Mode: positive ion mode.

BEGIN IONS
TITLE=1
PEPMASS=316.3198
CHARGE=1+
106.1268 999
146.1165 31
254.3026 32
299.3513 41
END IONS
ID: Tentative composition C19H42NO2+. A better scan would help confirm this. Some main peaks are unassigned, so the spectrum may be mixed. RT 673 s.

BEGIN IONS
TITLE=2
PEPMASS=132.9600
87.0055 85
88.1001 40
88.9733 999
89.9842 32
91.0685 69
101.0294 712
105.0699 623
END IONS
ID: Reads as inorganic or metal-containing ion. A better scan would help confirm this. Confidence 0.78. RT 674 s.

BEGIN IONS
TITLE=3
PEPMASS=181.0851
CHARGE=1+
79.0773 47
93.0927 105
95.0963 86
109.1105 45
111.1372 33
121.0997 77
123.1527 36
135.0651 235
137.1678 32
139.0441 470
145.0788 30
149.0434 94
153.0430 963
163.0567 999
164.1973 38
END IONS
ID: Tentative composition C10H13O3+. A better scan would help confirm this. Some main peaks are unassigned, so the spectrum may be mixed. RT 675 s.

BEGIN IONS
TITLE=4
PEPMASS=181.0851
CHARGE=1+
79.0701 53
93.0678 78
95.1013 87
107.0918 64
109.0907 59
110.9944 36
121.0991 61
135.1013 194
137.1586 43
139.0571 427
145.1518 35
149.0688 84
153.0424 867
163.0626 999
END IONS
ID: Tentative composition C10H13O3+. A better scan would help confirm this. Some main peaks are unassigned, so the spectrum may be mixed. RT 674 s.

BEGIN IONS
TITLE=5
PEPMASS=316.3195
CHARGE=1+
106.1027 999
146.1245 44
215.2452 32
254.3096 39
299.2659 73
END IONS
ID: Tentative composition C19H42NO2+. A better scan would help confirm this. Some main peaks are unassigned, so the spectrum may be mixed. RT 673 s.

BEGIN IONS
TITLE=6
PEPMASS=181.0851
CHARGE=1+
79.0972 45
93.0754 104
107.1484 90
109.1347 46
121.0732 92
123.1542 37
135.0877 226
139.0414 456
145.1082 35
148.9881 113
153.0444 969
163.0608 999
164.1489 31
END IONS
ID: Tentative composition C10H13O3+. A better scan would help confirm this. Some main peaks are unassigned, so the spectrum may be mixed. RT 673 s.

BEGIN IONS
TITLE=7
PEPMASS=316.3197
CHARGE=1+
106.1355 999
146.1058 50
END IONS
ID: Tentative composition C19H42NO2+. A better scan would help confirm this. Some main peaks are unassigned, so the spectrum may be mixed. RT 675 s.

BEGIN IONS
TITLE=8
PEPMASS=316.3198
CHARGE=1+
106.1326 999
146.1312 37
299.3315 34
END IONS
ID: Tentative composition C19H42NO2+. A better scan would help confirm this. Some main peaks are unassigned, so the spectrum may be mixed. RT 674 s.

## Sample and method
Sample origin: Homo sapiens
MS platform: LTQ Orbitrap Velos (Thermo Scientific)
Sample: material: maternal plasma
Project: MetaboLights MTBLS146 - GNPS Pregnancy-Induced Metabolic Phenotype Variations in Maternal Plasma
